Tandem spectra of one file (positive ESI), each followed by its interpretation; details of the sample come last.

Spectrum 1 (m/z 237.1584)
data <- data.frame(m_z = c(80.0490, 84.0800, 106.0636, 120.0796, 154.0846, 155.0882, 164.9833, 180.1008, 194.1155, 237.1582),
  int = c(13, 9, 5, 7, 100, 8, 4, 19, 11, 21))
Candidate ion formulas, none certain: C13H21N2O2+ (65% of fragment height). By mass alone: 154.0846 C8H12NO2+, 84.0800 C5H10N+, 80.0490 C5H6N+. Retention time: 14 s.

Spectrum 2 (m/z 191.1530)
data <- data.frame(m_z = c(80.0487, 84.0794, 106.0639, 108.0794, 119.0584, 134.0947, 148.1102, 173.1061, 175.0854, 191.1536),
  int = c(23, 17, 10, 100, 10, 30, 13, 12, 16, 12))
Best ion formula, uncertain: C12H19N2+. Retention time: 14 s.
Candidates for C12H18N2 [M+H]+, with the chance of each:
- 0.14 2-methyl-5-[(2S)-1-methylpiperidin-2-yl]pyridine, Cc1ccc(C2CCCCN2C)cn1
- 0.04 3-ethyl-5-(1-methylpyrrolidin-2-yl)pyridine, CCc1cncc(C2CCCN2C)c1
- 0.82 other

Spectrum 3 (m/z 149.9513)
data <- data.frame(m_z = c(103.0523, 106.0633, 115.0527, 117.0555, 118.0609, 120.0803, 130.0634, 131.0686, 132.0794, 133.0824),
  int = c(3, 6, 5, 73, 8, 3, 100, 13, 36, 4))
Reads as inorganic or metal-containing ion. This scan alone may not settle the call. Retention time: 14 s.

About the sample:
Source: Mus musculus
Instrument: maXis
Study design: Untargeted LC-MS/MS metabolomics of mouse samples in a study of e-cigarette vapor exposure.
Sample metadata: extract: methanol; method: C18 reversed-phase UHPLC, positive mode, maXis Impact
Data set: SEED - - E-cig
Repository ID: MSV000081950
